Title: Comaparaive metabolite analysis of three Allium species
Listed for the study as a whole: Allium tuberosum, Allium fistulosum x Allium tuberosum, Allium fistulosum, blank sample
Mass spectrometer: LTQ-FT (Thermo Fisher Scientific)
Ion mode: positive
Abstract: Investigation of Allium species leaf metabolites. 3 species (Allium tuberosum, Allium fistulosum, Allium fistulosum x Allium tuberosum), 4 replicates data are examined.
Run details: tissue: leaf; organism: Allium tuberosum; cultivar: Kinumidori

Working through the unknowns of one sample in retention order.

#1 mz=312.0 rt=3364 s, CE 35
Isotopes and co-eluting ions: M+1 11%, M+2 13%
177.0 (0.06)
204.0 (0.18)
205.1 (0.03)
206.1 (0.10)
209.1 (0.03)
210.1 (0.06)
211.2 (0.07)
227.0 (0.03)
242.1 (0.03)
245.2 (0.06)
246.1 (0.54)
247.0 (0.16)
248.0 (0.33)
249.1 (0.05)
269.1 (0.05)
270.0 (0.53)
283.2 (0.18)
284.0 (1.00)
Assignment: Reads as inorganic or metal-containing ion. This scan alone may not settle the call. (p = 0.78)

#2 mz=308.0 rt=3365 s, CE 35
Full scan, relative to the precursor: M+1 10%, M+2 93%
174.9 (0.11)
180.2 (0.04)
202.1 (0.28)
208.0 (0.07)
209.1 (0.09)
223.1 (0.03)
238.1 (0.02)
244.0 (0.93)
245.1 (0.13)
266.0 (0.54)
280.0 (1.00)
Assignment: Reads as inorganic or metal-containing ion. This scan alone may not settle the call. (p = 0.78)

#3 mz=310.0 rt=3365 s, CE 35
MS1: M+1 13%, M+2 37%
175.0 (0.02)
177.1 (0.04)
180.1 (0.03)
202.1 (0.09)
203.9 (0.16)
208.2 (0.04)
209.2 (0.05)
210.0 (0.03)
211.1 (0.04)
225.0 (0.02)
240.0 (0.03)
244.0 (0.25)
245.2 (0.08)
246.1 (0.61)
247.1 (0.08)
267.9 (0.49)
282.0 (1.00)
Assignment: Reads as inorganic or metal-containing ion. This scan alone may not settle the call. (p = 0.78)

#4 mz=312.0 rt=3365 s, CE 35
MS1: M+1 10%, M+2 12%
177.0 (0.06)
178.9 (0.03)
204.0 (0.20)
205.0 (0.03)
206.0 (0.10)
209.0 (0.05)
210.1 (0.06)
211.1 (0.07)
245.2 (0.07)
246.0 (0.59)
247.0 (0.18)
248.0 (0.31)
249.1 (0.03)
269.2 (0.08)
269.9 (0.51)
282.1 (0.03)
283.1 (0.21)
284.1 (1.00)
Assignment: Reads as inorganic or metal-containing ion. This scan alone may not settle the call. (p = 0.78)

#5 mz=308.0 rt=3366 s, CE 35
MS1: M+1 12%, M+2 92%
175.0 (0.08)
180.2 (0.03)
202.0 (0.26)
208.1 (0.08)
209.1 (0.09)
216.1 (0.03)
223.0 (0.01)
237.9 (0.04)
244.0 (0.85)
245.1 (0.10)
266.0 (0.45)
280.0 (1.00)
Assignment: Reads as inorganic or metal-containing ion. This scan alone may not settle the call. (p = 0.78)

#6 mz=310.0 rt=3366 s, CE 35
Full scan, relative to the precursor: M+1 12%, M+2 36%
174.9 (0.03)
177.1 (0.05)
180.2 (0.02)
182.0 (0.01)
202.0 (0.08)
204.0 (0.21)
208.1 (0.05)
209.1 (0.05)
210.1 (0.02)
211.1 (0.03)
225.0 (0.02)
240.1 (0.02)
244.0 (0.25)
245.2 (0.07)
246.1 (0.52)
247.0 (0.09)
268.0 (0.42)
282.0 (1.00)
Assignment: Reads as inorganic or metal-containing ion. This scan alone may not settle the call. (p = 0.78)

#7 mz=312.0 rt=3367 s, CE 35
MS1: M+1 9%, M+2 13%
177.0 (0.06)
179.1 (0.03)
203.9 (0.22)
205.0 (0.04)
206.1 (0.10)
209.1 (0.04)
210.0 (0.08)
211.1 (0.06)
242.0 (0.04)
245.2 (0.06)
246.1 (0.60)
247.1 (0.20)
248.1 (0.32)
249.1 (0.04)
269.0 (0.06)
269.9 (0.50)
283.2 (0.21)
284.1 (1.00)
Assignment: Reads as inorganic or metal-containing ion. This scan alone may not settle the call. (p = 0.78)

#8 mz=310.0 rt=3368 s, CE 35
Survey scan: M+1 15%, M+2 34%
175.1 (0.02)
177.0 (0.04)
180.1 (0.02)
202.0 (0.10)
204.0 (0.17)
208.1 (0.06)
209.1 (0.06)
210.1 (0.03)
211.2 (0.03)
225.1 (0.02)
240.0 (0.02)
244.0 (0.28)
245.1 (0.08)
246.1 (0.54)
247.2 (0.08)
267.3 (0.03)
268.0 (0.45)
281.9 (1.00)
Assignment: Reads as inorganic or metal-containing ion. This scan alone may not settle the call. (p = 0.78)

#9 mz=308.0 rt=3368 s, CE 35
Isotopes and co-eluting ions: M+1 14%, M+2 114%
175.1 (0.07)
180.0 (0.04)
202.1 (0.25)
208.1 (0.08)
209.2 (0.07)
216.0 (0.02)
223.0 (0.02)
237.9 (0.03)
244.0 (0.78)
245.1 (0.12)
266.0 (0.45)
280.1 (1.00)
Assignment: Reads as inorganic or metal-containing ion. This scan alone may not settle the call. (p = 0.78)

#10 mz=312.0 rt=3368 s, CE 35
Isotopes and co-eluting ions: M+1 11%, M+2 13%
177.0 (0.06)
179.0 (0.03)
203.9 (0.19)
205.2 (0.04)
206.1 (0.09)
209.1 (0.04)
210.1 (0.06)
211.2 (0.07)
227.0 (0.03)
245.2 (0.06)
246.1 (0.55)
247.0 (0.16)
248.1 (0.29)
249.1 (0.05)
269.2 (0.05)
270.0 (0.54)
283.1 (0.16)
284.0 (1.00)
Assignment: Reads as inorganic or metal-containing ion. This scan alone may not settle the call. (p = 0.78)

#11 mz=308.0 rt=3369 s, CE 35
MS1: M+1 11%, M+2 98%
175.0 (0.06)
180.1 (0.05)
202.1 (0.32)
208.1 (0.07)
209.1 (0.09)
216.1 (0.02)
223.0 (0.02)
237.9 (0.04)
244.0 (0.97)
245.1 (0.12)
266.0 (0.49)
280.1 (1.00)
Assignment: Reads as inorganic or metal-containing ion. This scan alone may not settle the call. (p = 0.78)

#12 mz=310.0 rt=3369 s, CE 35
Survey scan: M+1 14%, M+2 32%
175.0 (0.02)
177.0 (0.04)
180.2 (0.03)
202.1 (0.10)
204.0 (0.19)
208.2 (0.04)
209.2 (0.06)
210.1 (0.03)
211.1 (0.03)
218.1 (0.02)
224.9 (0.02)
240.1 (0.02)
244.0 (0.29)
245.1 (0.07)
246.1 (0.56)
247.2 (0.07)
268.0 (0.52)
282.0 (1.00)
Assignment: Reads as inorganic or metal-containing ion. This scan alone may not settle the call. (p = 0.78)

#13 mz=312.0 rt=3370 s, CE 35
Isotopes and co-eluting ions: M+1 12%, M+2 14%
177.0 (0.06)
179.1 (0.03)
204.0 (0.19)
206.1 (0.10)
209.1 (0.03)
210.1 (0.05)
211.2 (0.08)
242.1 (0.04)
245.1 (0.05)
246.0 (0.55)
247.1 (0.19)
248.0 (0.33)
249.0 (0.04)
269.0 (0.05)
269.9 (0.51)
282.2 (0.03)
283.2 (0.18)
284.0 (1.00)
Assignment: Reads as inorganic or metal-containing ion. This scan alone may not settle the call. (p = 0.78)

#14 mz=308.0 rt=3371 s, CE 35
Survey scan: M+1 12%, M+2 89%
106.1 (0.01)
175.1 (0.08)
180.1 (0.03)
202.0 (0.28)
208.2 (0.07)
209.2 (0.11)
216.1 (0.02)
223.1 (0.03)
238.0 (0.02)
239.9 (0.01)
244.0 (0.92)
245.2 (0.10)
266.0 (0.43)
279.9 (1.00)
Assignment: Reads as inorganic or metal-containing ion. This scan alone may not settle the call. (p = 0.78)

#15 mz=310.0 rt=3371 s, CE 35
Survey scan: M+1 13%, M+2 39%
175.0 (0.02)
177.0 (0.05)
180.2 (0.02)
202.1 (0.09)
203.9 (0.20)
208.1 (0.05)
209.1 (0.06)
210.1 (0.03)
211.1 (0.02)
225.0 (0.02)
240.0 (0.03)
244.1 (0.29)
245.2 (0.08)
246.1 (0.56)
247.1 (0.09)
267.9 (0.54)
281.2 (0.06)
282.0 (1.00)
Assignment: Reads as inorganic or metal-containing ion. This scan alone may not settle the call. (p = 0.78)
